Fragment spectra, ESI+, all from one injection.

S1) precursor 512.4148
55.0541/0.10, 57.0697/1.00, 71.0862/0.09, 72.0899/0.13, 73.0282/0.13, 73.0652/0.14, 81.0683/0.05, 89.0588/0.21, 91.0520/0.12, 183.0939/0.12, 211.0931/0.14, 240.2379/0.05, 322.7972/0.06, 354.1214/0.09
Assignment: Likely Dodecylheptaglycol, CCCCCCCCCCCCOCCOCCOCCOCCOCCOCCOCCO or a close isomer (C26H54O8, [M+NH4]+). Confidence 0.70. Observed at 5.0 min.
Peak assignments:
  55.0541 = C4H7+
  57.0697 = C4H9+
  71.0862 = C5H11+
  73.0282 = C3H5O2+
  73.0652 = C4H9O+
  89.0588 = C4H9O2+
Candidates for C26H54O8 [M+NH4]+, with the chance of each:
  Dodecylheptaglycol, CCCCCCCCCCCCOCCOCCOCCOCCOCCOCCOCCO 0.70
  something else 0.30

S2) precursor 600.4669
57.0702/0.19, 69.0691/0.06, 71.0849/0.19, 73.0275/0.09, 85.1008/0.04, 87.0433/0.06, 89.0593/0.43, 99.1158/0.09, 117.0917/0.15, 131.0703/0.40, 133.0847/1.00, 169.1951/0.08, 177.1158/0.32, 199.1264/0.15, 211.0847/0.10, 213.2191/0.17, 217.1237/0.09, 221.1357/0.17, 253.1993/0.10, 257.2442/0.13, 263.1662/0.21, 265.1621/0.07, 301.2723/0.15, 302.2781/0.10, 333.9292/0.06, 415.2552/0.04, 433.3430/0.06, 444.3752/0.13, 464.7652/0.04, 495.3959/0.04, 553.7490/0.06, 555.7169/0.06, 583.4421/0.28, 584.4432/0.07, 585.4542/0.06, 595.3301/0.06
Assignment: Tentatively Polidocanol, CCCCCCCCCCCCOCCOCCOCCOCCOCCOCCOCCOCCOCCO or a related isomer (C30H62O10, [M+NH4]+). Observed at 5.0 min.

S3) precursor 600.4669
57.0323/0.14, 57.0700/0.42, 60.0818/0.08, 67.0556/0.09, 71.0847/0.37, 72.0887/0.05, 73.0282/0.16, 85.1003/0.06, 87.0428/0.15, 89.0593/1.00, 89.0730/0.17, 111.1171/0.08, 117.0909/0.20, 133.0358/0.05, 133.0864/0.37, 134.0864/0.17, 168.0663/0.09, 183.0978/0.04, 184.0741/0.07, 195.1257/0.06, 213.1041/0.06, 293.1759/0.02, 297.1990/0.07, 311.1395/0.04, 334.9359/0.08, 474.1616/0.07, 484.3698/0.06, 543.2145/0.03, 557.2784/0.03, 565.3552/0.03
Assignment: Tentatively Polidocanol, CCCCCCCCCCCCOCCOCCOCCOCCOCCOCCOCCOCCOCCO or a related isomer (C30H62O10, [M+NH4]+). Likely class: Organooxygen compounds. Confidence 0.60. Observed at 5.0 min.
Peak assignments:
  57.0700 = C4H9+
  71.0847 = C5H11+
  73.0282 = C3H5O2+
  85.1003 = C6H13+
  89.0593 = C4H9O2+
  111.1171 = C8H15+
  117.0909 = C6H13O2+
  133.0864 = C6H13O3+
  168.0663 = C8H10NO3+
Candidates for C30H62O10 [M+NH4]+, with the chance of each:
  Polidocanol, CCCCCCCCCCCCOCCOCCOCCOCCOCCOCCOCCOCCOCCO 0.60
  CCCCCCCCCCCCC(O)COCCOCCOCCOCCOCCOCCOCCOCCO 0.04
  CCCCCCCCOCCOCCOCCOCCOCCOCCOCCOCCOCCOCCCC 0.04
  CCCCCCOCCOCCOCCOCCOCCOCCOCCOCCOCCOCCCCCC 0.04
  CCCCCCCOCCOCCOCCOCCOCCOCCOCCOCCOCCOCCCCC 0.03
  something else 0.25

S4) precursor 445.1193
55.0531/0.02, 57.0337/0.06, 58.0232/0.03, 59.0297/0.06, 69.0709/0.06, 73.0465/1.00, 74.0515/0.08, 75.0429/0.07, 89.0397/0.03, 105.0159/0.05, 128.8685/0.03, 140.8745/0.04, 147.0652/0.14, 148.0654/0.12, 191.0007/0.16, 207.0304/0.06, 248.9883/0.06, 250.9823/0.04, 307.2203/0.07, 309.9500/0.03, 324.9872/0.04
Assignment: Likely siloxane background ion. Confidence 0.95. Observed at 5.0 min.

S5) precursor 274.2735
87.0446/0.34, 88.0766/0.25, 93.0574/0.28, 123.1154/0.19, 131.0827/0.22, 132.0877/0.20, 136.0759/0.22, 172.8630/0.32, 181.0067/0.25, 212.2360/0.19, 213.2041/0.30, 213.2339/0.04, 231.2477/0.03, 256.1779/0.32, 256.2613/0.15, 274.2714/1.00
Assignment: No formula scored well. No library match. Observed at 5.0 min.

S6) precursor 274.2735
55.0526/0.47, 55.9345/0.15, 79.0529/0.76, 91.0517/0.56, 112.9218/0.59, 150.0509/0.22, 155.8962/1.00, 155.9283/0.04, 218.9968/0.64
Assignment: Composition C16H36NO2+; not identified further. This scan alone may not settle the call. Some main peaks are unassigned, so the spectrum may be mixed. Observed at 5.0 min.

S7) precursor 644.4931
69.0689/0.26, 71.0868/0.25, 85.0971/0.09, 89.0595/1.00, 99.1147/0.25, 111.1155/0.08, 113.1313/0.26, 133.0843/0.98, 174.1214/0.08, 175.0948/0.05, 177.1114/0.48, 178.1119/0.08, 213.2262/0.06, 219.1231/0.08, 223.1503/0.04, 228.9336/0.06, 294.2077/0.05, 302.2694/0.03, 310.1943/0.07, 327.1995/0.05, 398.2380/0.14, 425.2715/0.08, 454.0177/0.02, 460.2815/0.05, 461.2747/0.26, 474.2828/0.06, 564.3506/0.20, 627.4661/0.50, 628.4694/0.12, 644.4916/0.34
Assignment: Likely CCCCCCCCCCCCOCCOCCOCCOCCOCCOCCOCCOCCOCCOCCO or a close isomer (C32H66O11, [M+NH4]+). Observed at 5.0 min.

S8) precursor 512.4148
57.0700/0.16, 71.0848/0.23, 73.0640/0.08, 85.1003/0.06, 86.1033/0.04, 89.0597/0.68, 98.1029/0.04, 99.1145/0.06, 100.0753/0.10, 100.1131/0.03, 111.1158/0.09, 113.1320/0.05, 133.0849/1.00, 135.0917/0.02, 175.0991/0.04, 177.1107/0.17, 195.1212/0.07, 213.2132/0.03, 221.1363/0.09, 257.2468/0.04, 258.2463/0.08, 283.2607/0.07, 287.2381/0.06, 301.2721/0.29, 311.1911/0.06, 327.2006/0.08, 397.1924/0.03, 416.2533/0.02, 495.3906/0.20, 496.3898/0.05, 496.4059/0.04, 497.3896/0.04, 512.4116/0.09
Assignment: Tentatively Dodecylheptaglycol, CCCCCCCCCCCCOCCOCCOCCOCCOCCOCCOCCO or a related isomer (C26H54O8, [M+NH4]+). Likely class: Organooxygen compounds. Confidence 0.69. Observed at 5.1 min.
Peak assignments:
  57.0700 = C4H9+
  71.0848 = C5H11+
  73.0640 = C4H9O+
  85.1003 = C6H13+
  89.0597 = C4H9O2+
  111.1158 = C8H15+
  113.1320 = C8H17+
  133.0849 = C6H13O3+
  327.2006 = C14H31O8+
  495.3906 = C26H55O8+ (NH3 lost)
  512.4116 = C26H58NO8+ (precursor)
Candidates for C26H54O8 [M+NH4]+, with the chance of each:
  Dodecylheptaglycol, CCCCCCCCCCCCOCCOCCOCCOCCOCCOCCOCCO 0.69
  CCCCCCOCCOCCOCCOCCOCCOCCOCCOCCCCCC 0.04
  CCCCCCCOCCOCCOCCOCCOCCOCCOCCOCCCCC 0.03
  something else 0.24

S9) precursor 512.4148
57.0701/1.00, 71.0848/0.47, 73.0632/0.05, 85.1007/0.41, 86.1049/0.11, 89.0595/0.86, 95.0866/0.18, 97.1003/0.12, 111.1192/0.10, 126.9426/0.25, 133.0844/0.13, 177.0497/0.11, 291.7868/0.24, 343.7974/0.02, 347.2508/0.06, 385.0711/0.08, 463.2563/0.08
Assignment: C26H58NO8+; most likely C26H54O8 as [M+NH4]+. No structure assigned. This scan alone may not settle the call. Confidence 0.74. Observed at 5.1 min.
Peak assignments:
  57.0701 = C4H9+
  71.0848 = C5H11+
  85.1007 = C6H13+
  89.0595 = C4H9O2+
  97.1003 = C7H13+
Candidates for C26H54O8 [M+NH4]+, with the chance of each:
  Dodecylheptaglycol, CCCCCCCCCCCCOCCOCCOCCOCCOCCOCCOCCO 0.31
  CCCCCCOCCOCCOCCOCCOCCOCCOCCOCCCCCC 0.07
  something else 0.62

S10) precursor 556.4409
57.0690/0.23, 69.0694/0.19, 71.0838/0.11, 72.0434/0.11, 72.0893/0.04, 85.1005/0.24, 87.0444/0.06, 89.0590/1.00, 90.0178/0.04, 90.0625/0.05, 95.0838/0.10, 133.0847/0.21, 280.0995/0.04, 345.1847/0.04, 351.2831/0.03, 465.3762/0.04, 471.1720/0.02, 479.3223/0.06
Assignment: Likely Octaethylene glycol monododecyl ether, CCCCCCCCCCCCOCCOCCOCCOCCOCCOCCOCCOCCO or a close isomer (C28H58O9, [M+NH4]+). Likely class: Organooxygen compounds. Confidence 0.72. Observed at 5.1 min.
Peak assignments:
  57.0690 = C4H9+
  69.0694 = C5H9+
  85.1005 = C6H13+
  87.0444 = C4H7O2+
  89.0590 = C4H9O2+
  465.3762 = C25H53O7+ (C3H9NO2 lost)
Candidates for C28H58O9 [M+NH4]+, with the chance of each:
  Octaethylene glycol monododecyl ether, CCCCCCCCCCCCOCCOCCOCCOCCOCCOCCOCCOCCO 0.72
  something else 0.28

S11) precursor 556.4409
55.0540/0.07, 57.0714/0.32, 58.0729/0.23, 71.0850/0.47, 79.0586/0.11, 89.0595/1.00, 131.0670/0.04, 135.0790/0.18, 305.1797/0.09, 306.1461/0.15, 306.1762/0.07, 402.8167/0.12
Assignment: C28H62NO9+; most likely C28H58O9 as [M+NH4]+. No structure assigned. This scan alone may not settle the call. Confidence 0.93. Observed at 5.1 min.
Peak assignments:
  55.0540 = C4H7+
  71.0850 = C5H11+
  89.0595 = C4H9O2+
Candidates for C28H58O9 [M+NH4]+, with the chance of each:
  Octaethylene glycol monododecyl ether, CCCCCCCCCCCCOCCOCCOCCOCCOCCOCCOCCOCCO 0.45
  CCCCCCOCCOCCOCCOCCOCCOCCOCCOCCOCCCCCC 0.03
  something else 0.52

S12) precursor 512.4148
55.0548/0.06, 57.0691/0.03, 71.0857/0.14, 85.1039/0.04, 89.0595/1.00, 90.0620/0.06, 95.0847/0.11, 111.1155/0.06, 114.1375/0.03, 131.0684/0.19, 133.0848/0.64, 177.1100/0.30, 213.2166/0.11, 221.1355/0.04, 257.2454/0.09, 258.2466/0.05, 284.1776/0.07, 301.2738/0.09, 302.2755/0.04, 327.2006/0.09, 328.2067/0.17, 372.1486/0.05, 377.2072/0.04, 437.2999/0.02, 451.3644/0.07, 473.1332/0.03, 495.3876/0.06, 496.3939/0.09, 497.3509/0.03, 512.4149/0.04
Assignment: Composition C26H58NO8+; not identified further. This scan alone may not settle the call. Observed at 5.1 min.

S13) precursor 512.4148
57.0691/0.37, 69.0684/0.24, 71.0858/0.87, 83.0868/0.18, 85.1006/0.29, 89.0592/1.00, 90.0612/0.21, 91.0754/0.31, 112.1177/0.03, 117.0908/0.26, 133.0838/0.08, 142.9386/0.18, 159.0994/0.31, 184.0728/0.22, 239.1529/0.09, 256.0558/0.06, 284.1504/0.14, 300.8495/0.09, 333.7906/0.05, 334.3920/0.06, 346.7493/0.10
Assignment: Tentatively Dodecylheptaglycol, CCCCCCCCCCCCOCCOCCOCCOCCOCCOCCOCCO or a related isomer (C26H54O8, [M+NH4]+). Confidence 0.58. Observed at 5.1 min.
Peak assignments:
  57.0691 = C4H9+
  71.0858 = C5H11+
  85.1006 = C6H13+
  89.0592 = C4H9O2+
  91.0754 = C4H11O2+
  117.0908 = C6H13O2+
  184.0728 = C9H12O4+•
Candidates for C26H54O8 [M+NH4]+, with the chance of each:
  Dodecylheptaglycol, CCCCCCCCCCCCOCCOCCOCCOCCOCCOCCOCCO 0.58
  something else 0.42

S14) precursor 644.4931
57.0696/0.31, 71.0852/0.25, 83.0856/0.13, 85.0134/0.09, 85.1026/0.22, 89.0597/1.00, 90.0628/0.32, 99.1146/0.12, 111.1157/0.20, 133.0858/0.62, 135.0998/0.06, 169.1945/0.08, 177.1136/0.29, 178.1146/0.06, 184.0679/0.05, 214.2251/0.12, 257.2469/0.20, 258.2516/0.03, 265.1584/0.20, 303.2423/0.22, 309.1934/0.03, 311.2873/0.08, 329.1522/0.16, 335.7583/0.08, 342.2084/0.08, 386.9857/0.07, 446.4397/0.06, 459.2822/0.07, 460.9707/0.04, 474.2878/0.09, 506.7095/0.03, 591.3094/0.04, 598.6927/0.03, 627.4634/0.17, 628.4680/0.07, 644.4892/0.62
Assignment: Small ions: 169.1945 C12H25+, 89.0597 C4H9O2+, 83.0856 C6H11+, 71.0852 C5H11+, 57.0696 C4H9+. Commonly read as 89.0597 (polyethylene glycol unit), though other structures fit. No formula scored well. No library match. Observed at 5.1 min.

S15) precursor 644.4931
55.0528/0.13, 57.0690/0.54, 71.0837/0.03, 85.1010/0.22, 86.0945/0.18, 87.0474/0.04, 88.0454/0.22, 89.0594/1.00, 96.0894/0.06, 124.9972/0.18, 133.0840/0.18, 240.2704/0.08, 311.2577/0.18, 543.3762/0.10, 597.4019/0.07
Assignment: Likely CCCCCCCCCCCCOCCOCCOCCOCCOCCOCCOCCOCCOCCOCCO or a close isomer (C32H66O11, [M+NH4]+). Confidence 0.72. Observed at 5.1 min.
Peak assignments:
  57.0690 = C4H9+
  85.1010 = C6H13+
  89.0594 = C4H9O2+
  311.2577 = C19H35O3+
  543.3762 = C26H55O11+
Candidates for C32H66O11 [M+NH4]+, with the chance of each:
  CCCCCCCCCCCCOCCOCCOCCOCCOCCOCCOCCOCCOCCOCCO 0.72
  something else 0.28

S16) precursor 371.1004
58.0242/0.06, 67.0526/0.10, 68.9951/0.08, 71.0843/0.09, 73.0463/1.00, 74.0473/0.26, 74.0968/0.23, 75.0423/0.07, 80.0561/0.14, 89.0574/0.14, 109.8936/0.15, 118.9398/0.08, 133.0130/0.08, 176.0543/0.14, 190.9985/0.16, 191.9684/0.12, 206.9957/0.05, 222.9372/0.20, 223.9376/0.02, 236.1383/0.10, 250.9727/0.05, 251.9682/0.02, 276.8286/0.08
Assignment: Tentative composition C27H16P+. May be an in-source fragment. Some main peaks are unassigned, so the spectrum may be mixed. Observed at 5.1 min.

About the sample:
Instrument: 6545 Q-TOF LC/MS
Method: Agilent 6545 Q-TOF LC/MS
Run type: blank
Title: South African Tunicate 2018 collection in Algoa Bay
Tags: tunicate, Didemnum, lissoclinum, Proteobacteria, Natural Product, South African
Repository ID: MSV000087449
